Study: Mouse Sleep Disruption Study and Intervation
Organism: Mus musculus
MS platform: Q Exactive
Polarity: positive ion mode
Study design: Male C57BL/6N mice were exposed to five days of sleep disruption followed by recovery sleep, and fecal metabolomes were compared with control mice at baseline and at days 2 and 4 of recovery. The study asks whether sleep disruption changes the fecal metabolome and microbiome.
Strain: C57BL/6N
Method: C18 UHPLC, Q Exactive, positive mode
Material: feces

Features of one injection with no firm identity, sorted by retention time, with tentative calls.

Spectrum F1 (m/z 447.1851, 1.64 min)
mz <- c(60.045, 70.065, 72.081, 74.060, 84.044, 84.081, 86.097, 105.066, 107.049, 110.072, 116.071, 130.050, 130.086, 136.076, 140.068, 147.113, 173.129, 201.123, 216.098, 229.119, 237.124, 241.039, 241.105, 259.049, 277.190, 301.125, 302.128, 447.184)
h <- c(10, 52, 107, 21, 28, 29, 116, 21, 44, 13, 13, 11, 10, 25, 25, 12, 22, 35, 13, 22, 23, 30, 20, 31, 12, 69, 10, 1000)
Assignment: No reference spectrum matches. No confident formula. Low-mass fragments fit 130.050 C5H8NO3+, 116.071 C5H10NO2+, 86.097 C5H12N+, 84.081 C5H10N+, 84.044 C4H6NO+, 74.060 C3H8NO+, 72.081 C4H10N+, 70.065 C4H8N+, 60.045 C2H6NO+.

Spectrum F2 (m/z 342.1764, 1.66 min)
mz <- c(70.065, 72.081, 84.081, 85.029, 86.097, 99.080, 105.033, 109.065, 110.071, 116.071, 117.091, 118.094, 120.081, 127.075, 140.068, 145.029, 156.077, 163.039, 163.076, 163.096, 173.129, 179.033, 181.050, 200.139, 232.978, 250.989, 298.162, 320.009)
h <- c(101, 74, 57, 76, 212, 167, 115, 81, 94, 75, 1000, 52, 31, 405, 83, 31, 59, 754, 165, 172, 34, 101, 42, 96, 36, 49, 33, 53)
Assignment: Ion formula probably C13H28NO9+. The call may need more than this one scan.
Peak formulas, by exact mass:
- 181.050 = C9H9O4+
- 179.033 = C9H7O4+
- 163.096 = C7H15O4+
- 163.076 = C10H11O2+
- 163.039 = C9H7O3+
- 127.075 = C7H11O2+
- 117.091 = C6H13O2+
- 109.065 = C7H9O+
- 105.033 = C7H5O+
- 99.080 = C6H11O+
- 85.029 = C4H5O2+

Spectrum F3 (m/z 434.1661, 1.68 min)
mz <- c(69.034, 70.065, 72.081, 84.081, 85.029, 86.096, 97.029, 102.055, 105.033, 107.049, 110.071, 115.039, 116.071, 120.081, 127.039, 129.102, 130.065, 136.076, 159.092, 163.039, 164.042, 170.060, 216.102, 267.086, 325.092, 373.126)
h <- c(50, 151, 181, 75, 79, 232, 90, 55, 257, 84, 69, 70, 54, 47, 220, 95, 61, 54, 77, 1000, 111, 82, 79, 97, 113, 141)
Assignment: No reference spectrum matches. No confident formula. Low-mass fragments fit 136.076 C8H10NO+, 130.065 C9H8N+, 116.071 C5H10NO2+, 115.039 C5H7O3+, 102.055 C4H8NO2+, 86.096 C5H12N+, 85.029 C4H5O2+, 84.081 C5H10N+, 72.081 C4H10N+, 70.065 C4H8N+.

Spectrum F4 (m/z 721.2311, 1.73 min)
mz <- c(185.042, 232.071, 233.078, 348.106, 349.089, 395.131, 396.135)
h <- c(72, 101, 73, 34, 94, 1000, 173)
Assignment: C32H42NaO17+; most likely C32H42O17 as [M+Na]+. No structure assigned. Class: Prenol lipids.
Peak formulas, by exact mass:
- 349.089 = C15H18NaO8+
- 233.078 = C11H14NaO4+
- 232.071 = C11H13NaO4+•
- 185.042 = C6H10NaO5+

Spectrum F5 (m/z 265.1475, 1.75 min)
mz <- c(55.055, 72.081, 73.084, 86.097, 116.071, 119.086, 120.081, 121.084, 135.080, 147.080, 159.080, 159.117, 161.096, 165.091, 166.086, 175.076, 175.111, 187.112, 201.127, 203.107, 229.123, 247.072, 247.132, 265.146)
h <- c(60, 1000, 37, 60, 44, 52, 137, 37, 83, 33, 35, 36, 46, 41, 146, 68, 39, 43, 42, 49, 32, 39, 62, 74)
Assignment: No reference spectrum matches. Ranked ion formulas (unconfirmed): C13H21N4S+, score 0.10. Low-mass fragments fit 120.081 C8H10N+, 119.086 C9H11+, 86.097 C5H12N+, 72.081 C4H10N+, 55.055 C4H7+.

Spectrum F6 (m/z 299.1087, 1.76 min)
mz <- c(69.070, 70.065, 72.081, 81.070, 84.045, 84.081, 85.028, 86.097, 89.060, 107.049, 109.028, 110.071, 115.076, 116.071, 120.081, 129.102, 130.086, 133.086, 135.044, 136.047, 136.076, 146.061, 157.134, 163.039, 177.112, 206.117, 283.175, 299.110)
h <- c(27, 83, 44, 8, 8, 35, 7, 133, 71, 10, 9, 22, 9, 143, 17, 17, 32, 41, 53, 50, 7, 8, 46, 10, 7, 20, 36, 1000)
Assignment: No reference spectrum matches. Ranked ion formulas (unconfirmed): C9H19N2O9+, score 0.18. Low-mass fragments fit 89.060 C4H9O2+, 86.097 C5H12N+, 85.028 C4H5O2+, 84.081 C5H10N+, 84.045 C4H6NO+, 81.070 C6H9+, 72.081 C4H10N+, 70.065 C4H8N+, 69.070 C5H9+.

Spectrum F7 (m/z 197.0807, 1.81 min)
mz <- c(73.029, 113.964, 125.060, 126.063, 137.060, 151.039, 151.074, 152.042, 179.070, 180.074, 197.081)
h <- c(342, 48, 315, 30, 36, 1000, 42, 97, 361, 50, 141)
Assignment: [M+H]+ of C10H12O4; best candidate, uncertain: beta-Hydroxypropiovanillone, COc1cc(C(=O)CCO)ccc1O. Class: Organooxygen compounds.
Peak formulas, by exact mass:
- 197.081 = C10H13O4+ (precursor)
- 179.070 = C10H11O3+
- 151.074 = C9H11O2+
- 151.039 = C8H7O3+
- 125.060 = C7H9O2+
- 73.029 = C3H5O2+
Ranked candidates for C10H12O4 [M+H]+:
- beta-Hydroxypropiovanillone, COc1cc(C(=O)CCO)ccc1O, p=56%
- 3-hydroxy-1-(3-hydroxy-4-methoxyphenyl)propan-1-one, COc1ccc(C(=O)CCO)cc1O, p=3%
- none of these, p=41%

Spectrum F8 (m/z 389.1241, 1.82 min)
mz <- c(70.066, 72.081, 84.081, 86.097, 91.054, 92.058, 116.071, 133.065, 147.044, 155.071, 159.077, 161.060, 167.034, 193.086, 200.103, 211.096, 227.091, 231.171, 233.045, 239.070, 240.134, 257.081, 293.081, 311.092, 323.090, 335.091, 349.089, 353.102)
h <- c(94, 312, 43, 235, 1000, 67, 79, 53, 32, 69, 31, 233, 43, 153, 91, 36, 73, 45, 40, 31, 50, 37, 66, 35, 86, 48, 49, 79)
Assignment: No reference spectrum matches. Ranked ion formulas (unconfirmed): C21H17N4O4+, score 0.18. Low-mass fragments fit 155.071 C8H11O3+, 116.071 C5H10NO2+, 91.054 C7H7+, 86.097 C5H12N+, 72.081 C4H10N+, 70.066 C4H8N+.
